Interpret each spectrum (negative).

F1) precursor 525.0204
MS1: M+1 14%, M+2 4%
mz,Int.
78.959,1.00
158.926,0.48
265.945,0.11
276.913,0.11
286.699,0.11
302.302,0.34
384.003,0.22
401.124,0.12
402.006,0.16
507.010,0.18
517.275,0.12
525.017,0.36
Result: Likely formula C11H21N4O14P3 ([M-H]-, ion C11H20N4O14P3-). RT 1.1 min. CE 40.

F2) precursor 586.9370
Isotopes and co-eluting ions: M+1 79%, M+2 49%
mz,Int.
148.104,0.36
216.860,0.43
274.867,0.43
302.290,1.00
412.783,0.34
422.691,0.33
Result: Reads as inorganic or metal-containing ion. (p = 0.65). RT 1.1 min. CE 40.

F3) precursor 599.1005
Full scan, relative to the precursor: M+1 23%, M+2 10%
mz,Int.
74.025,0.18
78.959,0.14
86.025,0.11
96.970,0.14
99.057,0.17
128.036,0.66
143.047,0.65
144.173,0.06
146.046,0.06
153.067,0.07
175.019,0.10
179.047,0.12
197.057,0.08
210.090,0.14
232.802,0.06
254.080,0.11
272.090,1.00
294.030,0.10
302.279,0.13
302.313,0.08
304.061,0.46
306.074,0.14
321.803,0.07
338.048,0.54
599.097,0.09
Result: Formula: undetermined. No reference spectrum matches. RT 1.2 min. CE 40.

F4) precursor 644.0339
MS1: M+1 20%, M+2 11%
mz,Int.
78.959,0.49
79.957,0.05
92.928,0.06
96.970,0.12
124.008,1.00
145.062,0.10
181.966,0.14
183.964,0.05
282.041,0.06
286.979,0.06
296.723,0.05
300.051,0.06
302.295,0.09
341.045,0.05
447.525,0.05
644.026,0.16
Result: Tentative formulas, best first: C22H20N3O16P2- (score 0.29, explains 76%). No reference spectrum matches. RT 1.2 min. CE 40.

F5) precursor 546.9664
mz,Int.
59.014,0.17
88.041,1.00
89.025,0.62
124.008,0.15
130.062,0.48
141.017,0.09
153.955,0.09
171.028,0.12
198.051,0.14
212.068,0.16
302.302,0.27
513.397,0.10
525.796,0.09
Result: Formula: undetermined. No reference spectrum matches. The spectrum may be mixed. RT 1.3 min. CE 40.

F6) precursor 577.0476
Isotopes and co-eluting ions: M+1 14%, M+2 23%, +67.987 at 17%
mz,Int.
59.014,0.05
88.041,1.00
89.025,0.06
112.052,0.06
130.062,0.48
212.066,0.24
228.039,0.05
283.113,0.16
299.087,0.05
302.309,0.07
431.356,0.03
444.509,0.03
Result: Formula: undetermined. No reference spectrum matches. RT 1.3 min. CE 40.

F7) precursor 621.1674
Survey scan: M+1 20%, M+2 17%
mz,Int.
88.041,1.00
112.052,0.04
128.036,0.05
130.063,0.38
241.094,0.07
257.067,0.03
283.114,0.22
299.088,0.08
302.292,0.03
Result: Tentative formulas, best first: C30H29N4O9S- (score 0.24, explains 93%). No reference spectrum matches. RT 1.3 min. CE 40.

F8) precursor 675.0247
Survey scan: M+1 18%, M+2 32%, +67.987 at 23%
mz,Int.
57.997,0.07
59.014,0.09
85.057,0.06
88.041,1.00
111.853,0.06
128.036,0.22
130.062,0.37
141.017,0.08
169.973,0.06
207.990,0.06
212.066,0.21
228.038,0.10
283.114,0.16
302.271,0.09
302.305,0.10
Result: Formula: undetermined. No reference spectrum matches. RT 1.3 min. CE 40.

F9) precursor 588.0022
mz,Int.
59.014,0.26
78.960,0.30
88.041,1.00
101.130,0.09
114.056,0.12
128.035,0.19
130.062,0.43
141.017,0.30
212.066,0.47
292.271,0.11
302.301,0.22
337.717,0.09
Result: Formula: undetermined. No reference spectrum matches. The spectrum may be mixed. RT 1.3 min. CE 40.

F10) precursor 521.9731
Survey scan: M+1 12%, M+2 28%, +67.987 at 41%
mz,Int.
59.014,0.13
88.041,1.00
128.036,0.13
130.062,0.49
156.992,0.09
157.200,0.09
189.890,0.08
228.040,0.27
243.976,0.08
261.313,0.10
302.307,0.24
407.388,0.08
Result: Formula: undetermined. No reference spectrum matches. RT 1.3 min. CE 40.

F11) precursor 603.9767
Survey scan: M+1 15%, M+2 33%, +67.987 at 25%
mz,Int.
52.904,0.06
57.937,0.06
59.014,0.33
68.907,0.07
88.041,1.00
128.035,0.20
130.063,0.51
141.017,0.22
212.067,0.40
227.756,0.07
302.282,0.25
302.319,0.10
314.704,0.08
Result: Formula: undetermined. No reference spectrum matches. RT 1.4 min. CE 40.

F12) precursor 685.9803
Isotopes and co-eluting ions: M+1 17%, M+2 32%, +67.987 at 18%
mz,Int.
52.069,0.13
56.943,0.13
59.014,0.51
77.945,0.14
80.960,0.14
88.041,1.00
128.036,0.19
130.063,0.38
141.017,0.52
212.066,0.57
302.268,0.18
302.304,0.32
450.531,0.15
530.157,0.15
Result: Formula: undetermined. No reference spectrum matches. RT 1.4 min. CE 40.

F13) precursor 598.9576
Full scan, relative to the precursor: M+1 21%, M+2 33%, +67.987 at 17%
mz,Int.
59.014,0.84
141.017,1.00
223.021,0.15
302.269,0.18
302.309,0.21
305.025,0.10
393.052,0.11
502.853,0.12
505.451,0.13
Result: Probably not a sample metabolite as such: salt cluster ion, C12H21O16PNa3K2-. (p = 0.83). RT 1.4 min. CE 40.

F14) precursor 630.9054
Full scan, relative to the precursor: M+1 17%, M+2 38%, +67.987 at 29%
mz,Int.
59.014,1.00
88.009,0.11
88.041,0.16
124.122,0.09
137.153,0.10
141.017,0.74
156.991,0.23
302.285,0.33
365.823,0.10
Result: Formula: undetermined. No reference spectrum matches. RT 1.4 min. CE 40.

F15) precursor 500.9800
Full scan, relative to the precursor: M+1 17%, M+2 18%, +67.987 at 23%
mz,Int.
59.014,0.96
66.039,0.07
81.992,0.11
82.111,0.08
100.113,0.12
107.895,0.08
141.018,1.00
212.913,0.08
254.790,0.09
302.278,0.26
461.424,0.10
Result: Probably not a sample metabolite as such: salt cluster ion, C12H18O12Na3K2-. (p = 0.82). RT 1.4 min. CE 40.

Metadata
MS platform: Thermo Q Exactive HF hybrid Orbitrap
Sample: run type: pooled QC; chromatography: Reversed phase; Thermo Hypersil GOLD aQ (100 x 2.1mm,1.9um); material: Brain cortex
Data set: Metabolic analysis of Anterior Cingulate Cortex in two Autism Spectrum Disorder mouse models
